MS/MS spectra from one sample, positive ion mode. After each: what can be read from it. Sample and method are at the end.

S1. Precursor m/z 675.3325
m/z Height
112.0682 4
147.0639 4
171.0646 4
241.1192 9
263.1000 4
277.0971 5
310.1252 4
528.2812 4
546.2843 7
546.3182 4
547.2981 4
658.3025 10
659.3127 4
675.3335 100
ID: Likely formula C27H46N8O12 ([M+H]+, ion C27H47N8O12+). A better scan would help confirm this. Elutes at 1.3 min.
Chance of each structure for C27H46N8O12 [M+H]+: CC(C)CC(NC(=O)C(CCC(=O)O)NC(=O)C(N)CCCN=C(N)N)C(=O)NC(CCC(=O)O)C(=O)NC(CCC(=O)O)C(=O)O 12% | CCC(C)C(NC(=O)C(CCC(=O)O)NC(=O)C(N)CCCNC(=N)N)C(=O)NC(CCC(=O)O)C(=O)NC(CCC(=O)O)C(=O)O (in silico) 3% | other 85%
Fragment ions: 675.3335 C27H47N8O12+ (precursor) | 659.3127 C27H45N7O12+• | 658.3025 C27H44N7O12+ loss of NH3 | 277.0971 C17H13N2O2+ | 171.0646 C8H11O4+

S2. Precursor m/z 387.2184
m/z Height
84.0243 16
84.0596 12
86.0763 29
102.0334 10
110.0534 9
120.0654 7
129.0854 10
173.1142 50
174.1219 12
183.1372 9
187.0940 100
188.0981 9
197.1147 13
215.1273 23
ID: Small ions: 120.0654 C4H10NO3+, 102.0334 C7H4N+. Elutes at 1.3 min.

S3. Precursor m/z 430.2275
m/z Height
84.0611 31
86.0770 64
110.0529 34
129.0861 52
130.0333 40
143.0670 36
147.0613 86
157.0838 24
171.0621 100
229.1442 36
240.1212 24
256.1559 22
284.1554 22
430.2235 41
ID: Ion formula probably C18H32N5O7+. A better scan would help confirm this. Elutes at 1.3 min.

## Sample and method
Acquired on: maXis
Preparation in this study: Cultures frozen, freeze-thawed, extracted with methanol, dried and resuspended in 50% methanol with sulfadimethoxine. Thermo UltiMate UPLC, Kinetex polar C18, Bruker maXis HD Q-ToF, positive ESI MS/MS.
Strain: Propionibacterium acnes HL013PA2
Medium: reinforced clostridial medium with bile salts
Time: 72 h anaerobic incubation
Extract: methanol
Method: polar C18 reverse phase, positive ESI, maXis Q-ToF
Run type: medium control
Study: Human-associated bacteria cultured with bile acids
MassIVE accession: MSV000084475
